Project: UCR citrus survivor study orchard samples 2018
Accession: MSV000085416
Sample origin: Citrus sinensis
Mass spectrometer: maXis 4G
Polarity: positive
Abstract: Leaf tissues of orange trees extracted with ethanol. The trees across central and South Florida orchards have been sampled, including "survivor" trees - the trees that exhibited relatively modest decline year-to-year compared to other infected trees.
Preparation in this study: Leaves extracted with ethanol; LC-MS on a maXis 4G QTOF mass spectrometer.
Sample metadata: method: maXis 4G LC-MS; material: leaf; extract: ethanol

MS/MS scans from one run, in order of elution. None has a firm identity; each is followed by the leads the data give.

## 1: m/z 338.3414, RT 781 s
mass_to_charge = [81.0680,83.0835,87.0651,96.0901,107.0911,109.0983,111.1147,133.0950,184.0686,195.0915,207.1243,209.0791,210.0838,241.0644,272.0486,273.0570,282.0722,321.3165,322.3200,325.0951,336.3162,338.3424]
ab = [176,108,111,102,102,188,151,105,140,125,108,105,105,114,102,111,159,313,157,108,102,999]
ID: Ion formula probably C22H44NO+.

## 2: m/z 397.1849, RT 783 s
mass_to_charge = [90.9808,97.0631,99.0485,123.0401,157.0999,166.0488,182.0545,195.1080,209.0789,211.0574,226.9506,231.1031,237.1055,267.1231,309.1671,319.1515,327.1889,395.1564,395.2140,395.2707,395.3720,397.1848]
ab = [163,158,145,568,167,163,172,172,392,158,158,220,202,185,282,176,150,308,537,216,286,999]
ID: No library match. No formula scored well. Fragments with one fitting formula: 157.0999 C12H13+.

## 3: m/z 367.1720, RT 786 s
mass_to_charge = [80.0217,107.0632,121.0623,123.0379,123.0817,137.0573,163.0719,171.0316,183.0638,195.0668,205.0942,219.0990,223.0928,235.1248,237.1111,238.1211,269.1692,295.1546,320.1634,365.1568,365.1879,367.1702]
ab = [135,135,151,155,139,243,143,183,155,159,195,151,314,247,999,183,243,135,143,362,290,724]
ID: Ion formula probably C17H28NaO7+. This spectrum alone may not be enough to confirm it.

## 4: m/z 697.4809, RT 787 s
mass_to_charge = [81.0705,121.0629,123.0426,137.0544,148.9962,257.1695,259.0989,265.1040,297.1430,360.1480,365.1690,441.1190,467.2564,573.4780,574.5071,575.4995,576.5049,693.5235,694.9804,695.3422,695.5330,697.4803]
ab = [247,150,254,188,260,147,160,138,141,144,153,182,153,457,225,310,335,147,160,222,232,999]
assignment = ["C6H9+","","C7H7O2+","","","","","C14H17O5+","C12H26O6P+","","C16H30O7P+","","C25H40O6P+","","","C37H67O4+","C37H68O4+•","","","","","precursor"]
ID: Ion formula probably C39H70O8P+. This scan alone may not settle the call. Confidence 0.86.
Candidates for C39H69O8P [M+H]+, with the chance of each: CCC=CCC=CCC=CCC=CCCCCC(=O)OC(COC(=O)CCCCCCCCCCCCCCC)COP(=O)(O)OCC (11%); CCC=CCC=CCC=CCCCCCCCCCC(=O)OC(COC(=O)CCCCCCCC=CCCCC)COP(=O)(O)OCC (10%); CCC=CCC=CCC=CCCCCCC(=O)OC(COC(=O)CCCCCCCC=CCCCCCCCC)COP(=O)(O)OCC (10%); CCC=CCC=CCC=CCCCCCCCC(=O)OC(COC(=O)CCCCCCCC=CCCCCCC)COP(=O)(O)OCC (8%); CCCC=CCC=CCCCCCCCC(=O)OCC(COP(=O)(O)OCC)OC(=O)CCCCCCCC=CCC=CCCCCC (6%); other (55%)

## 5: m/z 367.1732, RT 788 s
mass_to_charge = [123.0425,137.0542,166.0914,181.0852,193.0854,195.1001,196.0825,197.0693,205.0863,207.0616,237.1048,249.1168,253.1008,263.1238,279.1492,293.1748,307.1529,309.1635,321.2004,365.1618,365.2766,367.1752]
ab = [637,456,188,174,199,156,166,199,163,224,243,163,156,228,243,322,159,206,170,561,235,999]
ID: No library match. No formula scored well. Precursor loses C2H4O2 to 307.1529.

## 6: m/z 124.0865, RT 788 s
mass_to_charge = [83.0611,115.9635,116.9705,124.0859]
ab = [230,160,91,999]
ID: Ion formula C6H10N3+; adduct and structure open. This scan alone may not settle the call.

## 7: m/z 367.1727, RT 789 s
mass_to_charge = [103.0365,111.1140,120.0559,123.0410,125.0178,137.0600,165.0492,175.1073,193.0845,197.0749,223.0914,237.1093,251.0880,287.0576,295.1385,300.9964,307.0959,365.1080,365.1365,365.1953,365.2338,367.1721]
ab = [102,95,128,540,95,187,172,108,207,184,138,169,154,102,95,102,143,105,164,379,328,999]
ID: Ion formula probably C17H28NaO7+. This spectrum alone may not be enough to confirm it.

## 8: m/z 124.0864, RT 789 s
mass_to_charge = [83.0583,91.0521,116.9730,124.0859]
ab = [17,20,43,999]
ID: Ion formula C6H10N3+; adduct and structure open. This scan alone may not settle the call.

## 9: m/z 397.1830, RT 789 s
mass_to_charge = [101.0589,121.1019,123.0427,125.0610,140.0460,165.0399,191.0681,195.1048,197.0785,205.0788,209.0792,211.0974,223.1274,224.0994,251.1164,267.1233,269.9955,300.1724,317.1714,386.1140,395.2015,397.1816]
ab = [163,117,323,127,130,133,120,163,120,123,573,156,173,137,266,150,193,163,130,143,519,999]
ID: Ion formula probably C18H30NaO8+. This scan alone may not settle the call.

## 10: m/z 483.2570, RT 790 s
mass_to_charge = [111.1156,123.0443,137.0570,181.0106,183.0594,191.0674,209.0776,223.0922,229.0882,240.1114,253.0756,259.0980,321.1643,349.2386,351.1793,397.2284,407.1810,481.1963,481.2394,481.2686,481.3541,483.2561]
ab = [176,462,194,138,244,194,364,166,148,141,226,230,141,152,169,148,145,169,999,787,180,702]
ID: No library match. No formula scored well. Fragments with one fitting formula: 123.0443 C7H7O2+, 111.1156 C8H15+.

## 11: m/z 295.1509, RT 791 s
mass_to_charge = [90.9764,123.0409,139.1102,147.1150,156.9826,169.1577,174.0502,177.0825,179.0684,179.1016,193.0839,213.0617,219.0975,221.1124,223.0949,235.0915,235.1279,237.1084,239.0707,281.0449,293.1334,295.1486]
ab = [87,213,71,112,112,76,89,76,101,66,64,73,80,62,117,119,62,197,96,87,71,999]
assignment = ["","C5H8NaO2+","C9H15O+","C11H15+","","C11H21O+","","","C8H12NaO3+","","","","C11H16NaO3+ (loss of C3H8O2)","C11H18NaO3+ (loss of C3H6O2)","","C11H16NaO4+ (loss of C3H8O)","C12H20NaO3+ (loss of C2H4O2)","C11H18NaO4+ (loss of C3H6O)","","","","precursor"]
ID: Ion formula probably C14H24NaO5+. Confidence 0.58.

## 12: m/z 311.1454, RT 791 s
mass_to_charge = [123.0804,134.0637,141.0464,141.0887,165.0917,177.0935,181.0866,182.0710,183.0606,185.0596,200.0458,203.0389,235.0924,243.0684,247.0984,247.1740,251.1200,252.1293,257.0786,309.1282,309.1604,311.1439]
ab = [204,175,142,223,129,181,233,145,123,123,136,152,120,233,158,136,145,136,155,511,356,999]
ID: Ion formula probably C14H24NaO6+. This scan alone may not settle the call.

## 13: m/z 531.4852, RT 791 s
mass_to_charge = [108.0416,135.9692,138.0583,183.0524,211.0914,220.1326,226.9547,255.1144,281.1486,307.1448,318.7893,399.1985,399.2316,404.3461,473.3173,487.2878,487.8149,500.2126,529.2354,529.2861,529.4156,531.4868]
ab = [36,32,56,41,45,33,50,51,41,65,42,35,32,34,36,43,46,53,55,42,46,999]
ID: Ion formula C32H64N2NaO2+; adduct and structure open. This ion alone may not settle the call.

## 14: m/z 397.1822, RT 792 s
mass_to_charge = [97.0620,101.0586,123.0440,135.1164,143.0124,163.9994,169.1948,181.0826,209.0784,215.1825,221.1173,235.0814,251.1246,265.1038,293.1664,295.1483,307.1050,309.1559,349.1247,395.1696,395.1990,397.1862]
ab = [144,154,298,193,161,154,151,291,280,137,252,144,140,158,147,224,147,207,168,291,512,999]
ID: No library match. No formula scored well. Precursor loses C6H10O4 to 251.1246. Fragments with one fitting formula: 169.1948 C12H25+, 135.1164 C10H15+, 123.0440 C7H7O2+.

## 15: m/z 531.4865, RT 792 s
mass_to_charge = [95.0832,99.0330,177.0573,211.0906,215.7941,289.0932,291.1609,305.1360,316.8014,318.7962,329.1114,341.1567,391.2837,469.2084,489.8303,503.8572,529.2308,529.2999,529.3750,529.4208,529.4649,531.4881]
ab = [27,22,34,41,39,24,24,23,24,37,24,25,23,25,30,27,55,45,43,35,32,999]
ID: Ion formula C32H64N2NaO2+; adduct and structure open. This ion alone may not settle the call.

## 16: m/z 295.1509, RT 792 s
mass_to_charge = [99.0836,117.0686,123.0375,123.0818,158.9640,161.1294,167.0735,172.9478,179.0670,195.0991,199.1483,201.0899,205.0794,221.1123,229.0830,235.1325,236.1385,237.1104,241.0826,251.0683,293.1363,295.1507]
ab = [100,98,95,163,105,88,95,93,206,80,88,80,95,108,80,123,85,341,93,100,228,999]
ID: Ion formula probably C14H24NaO5+. This scan alone may not settle the call.

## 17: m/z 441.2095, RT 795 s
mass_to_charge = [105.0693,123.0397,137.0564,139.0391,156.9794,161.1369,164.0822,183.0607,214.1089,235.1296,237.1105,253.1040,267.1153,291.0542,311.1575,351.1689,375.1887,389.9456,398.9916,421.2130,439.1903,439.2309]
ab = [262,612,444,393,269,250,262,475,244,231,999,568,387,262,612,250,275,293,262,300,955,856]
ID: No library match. No formula scored well. Fragments with one fitting formula: 139.0391 C7H7O3+, 105.0693 C8H9+.

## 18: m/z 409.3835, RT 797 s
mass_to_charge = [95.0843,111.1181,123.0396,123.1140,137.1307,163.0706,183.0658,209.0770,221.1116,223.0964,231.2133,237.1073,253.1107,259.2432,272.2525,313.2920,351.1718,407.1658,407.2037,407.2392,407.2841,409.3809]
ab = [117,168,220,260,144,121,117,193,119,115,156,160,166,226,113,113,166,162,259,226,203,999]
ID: Ion formula probably C30H49+. This scan alone may not settle the call. Much of the strong signal is not assigned to this ion.

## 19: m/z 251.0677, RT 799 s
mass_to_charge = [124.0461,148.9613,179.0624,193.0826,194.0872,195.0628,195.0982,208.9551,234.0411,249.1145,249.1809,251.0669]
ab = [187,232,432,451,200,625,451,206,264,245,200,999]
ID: Ion formula C14H12NaO3+; adduct and structure open. This ion alone may not settle the call.

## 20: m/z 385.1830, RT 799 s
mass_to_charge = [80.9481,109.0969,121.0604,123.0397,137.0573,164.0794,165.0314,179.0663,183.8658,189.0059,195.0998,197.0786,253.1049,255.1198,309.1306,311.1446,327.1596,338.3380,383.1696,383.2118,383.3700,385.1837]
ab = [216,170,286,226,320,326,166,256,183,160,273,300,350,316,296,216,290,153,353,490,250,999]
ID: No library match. No formula scored well.

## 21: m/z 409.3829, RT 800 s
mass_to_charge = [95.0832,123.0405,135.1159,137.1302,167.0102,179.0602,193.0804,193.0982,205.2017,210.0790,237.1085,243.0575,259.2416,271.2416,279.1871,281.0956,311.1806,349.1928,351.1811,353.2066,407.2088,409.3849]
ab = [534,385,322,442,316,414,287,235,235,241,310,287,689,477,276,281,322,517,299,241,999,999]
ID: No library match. No formula scored well. Fragments with one fitting formula: 135.1159 C10H15+.

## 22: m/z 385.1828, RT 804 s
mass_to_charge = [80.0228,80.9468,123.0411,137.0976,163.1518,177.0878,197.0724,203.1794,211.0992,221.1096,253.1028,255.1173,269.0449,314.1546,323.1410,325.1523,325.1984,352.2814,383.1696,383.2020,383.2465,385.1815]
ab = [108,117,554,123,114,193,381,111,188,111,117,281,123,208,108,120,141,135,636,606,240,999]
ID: Ion formula probably C19H29O8+. This scan alone may not settle the call. Much of the strong signal is not assigned to this ion.
